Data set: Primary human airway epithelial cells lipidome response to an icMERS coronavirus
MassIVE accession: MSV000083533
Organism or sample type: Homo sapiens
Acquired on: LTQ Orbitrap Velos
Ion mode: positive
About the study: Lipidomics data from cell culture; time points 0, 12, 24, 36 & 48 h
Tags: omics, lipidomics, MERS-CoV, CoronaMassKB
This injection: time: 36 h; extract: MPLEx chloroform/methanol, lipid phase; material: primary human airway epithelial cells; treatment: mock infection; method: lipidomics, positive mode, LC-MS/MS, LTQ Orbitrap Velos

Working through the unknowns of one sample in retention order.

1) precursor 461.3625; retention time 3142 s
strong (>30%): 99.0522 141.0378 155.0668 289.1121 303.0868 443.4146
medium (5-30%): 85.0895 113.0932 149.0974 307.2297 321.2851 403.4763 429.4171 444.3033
Ion formula C29H49O4+; adduct and structure open. This scan alone may not settle the call. Much of the strong signal is not assigned to this ion.

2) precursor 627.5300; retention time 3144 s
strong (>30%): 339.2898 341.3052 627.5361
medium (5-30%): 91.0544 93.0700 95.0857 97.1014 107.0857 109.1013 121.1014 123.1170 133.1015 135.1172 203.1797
Ion formula probably C41H71O4+.

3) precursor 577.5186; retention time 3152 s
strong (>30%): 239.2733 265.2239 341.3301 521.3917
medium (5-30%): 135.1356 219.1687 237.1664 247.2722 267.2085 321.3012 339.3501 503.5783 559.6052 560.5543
Ion formula C37H69O4+; adduct and structure open. This scan alone may not settle the call.

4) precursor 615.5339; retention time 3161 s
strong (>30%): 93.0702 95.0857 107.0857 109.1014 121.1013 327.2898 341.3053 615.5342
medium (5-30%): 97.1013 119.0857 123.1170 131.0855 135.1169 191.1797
Ion formula probably C40H71O4+. Likely class: Glycerolipids.

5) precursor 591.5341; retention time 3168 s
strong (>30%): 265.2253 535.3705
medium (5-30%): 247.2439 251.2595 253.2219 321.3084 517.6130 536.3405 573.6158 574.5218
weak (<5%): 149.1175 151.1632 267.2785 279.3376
Ion formula C38H71O4+; adduct and structure open. This scan alone may not settle the call.

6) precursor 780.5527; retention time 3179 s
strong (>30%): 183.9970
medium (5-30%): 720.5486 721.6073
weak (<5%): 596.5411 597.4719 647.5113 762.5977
Ion formula probably C44H79NO8P+. Much of the strong signal is not assigned to this ion.

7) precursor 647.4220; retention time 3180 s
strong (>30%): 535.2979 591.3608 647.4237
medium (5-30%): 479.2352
Precursor loses C4H8 to 591.3608. Tentative formulas, best first: C30H63O14+ (score 0.84, explains 94%). If right, neutral C30H62O14, [M+H]+. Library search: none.

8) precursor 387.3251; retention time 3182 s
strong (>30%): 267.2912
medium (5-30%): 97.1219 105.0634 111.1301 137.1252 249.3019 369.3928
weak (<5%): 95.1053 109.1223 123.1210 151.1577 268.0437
Ion formula C26H43O2+; adduct and structure open. This scan alone may not settle the call. Much of the strong signal is not assigned to this ion.

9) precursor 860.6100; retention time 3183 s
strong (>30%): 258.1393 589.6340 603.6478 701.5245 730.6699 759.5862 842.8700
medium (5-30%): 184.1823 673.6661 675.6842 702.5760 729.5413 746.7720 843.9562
Ion formula probably C45H87N3O10P+. Another ion of the same compound would help confirm this.

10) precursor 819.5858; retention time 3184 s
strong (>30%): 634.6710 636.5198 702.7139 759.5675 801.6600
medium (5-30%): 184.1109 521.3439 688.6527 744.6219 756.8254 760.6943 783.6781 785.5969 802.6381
Precursor loses C2H4O2 to 759.5675. Ion formula probably C43H84N2O10P+. This scan alone may not settle the call. Much of the strong signal is not assigned to this ion.

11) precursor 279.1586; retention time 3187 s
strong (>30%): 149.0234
Likely formula C16H22O4 ([M+H]+, ion C16H23O4+). Likely class: Benzene and substituted derivatives.
Structure candidates for C16H22O4 [M+H]+, most likely first: 30% Dibutyl phthalate, CCCCOC(=O)c1ccccc1C(=O)OCCCC; 7% Diisobutyl phthalate, CC(C)COC(=O)c1ccccc1C(=O)OCC(C)C; 5% MEHP, CCCCC(CC)COC(=O)c1ccccc1C(=O)O; 58% not listed

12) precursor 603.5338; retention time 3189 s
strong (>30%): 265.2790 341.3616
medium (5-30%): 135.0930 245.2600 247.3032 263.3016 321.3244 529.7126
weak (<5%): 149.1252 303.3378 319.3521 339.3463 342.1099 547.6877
Ion formula C39H71O4+; adduct and structure open. This scan alone may not settle the call.

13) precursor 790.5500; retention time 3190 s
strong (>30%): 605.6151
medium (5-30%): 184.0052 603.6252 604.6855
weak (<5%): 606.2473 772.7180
Ion formula probably C42H79NO10P+. The selected precursor is its M+2 isotope peak.

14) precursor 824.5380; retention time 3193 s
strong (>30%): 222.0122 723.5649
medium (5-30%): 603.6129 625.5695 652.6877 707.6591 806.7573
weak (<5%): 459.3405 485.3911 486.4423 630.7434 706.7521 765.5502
Ion formula C43H80NNaO10P+; adduct and structure open. This scan alone may not settle the call.

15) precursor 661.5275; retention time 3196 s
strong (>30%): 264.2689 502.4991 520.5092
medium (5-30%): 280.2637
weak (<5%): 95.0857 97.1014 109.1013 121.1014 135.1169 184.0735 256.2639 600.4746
Precursor loses C2H8NO4P to 520.5092. Likely the lipid PE-Cer 34:1;O2 (C36H73N2O6P, [M+H]+).

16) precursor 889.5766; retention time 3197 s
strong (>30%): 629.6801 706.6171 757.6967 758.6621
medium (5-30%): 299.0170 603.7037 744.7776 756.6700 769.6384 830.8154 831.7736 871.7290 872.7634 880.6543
Ion formula probably C47H86O13P+. Another ion of the same compound would help confirm this. Much of the strong signal is not assigned to this ion.

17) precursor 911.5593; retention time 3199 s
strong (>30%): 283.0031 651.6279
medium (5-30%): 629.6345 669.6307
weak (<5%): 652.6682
Ion formula probably C47H85NaO13P+. This scan alone may not settle the call.

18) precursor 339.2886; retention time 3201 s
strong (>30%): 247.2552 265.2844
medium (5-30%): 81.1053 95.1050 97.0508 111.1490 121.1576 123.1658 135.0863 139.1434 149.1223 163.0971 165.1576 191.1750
Ion formula C21H39O3+; adduct and structure open. This scan alone may not settle the call. Much of the strong signal is not assigned to this ion.

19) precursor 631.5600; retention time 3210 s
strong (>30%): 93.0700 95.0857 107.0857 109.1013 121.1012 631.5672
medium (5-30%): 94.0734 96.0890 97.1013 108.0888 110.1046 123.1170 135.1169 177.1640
Low-mass fragments fit 109.1013 C8H13+, 95.0857 C7H11+, 93.0700 C7H9+. No confident formula. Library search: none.

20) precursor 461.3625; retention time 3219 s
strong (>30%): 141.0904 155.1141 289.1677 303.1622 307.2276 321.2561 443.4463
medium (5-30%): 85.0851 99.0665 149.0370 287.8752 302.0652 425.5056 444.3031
Ion formula probably C29H49O4+.

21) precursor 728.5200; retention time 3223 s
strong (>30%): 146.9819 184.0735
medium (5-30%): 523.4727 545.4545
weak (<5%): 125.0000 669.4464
Ion formula probably C38H76NNaO8P+.

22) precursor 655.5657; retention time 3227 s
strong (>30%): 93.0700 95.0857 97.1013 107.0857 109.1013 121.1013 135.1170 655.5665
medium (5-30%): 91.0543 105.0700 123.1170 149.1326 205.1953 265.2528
Likely formula C43H76O5 ([M+H-H2O]+, ion C43H75O4+).

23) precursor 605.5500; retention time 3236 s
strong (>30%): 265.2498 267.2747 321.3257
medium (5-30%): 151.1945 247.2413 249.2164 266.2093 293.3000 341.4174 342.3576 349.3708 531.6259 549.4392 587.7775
Ion formula probably C39H73O4+.

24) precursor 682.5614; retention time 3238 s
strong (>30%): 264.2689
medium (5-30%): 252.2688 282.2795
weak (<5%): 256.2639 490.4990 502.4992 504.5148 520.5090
Likely the lipid HexCer 34:1;O2 (C40H77NO8, [M+H-H2O]+).

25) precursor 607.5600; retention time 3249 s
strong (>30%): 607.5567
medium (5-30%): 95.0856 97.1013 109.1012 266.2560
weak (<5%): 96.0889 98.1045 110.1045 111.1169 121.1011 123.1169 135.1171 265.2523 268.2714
Low-mass fragments fit 109.1012 C8H13+, 97.1013 C7H13+, 95.0856 C7H11+. No confident formula. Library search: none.

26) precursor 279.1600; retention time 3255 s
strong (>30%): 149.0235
Likely formula C16H22O4 ([M+H]+, ion C16H23O4+). Likely class: Benzene and substituted derivatives.
Structure candidates for C16H22O4 [M+H]+, most likely first: 30% Dibutyl phthalate, CCCCOC(=O)c1ccccc1C(=O)OCCCC; 7% Diisobutyl phthalate, CC(C)COC(=O)c1ccccc1C(=O)OCC(C)C; 5% MEHP, CCCCC(CC)COC(=O)c1ccccc1C(=O)O; 58% not listed

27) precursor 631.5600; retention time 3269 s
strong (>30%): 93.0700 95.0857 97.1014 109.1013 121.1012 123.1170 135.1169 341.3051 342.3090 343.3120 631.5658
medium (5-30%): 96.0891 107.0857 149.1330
Low-mass fragments fit 121.1012 C9H13+, 109.1013 C8H13+, 95.0857 C7H11+. No confident formula. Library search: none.

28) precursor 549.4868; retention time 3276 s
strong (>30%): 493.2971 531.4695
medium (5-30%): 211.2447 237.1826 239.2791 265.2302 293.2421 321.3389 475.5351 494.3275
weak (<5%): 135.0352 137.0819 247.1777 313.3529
Ion formula C35H65O4+; adduct and structure open. This scan alone may not settle the call.

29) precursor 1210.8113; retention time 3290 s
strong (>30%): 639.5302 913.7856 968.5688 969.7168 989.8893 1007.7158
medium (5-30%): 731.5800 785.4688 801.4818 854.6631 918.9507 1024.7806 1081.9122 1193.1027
Ion formula probably C61H109N11NaO12+.
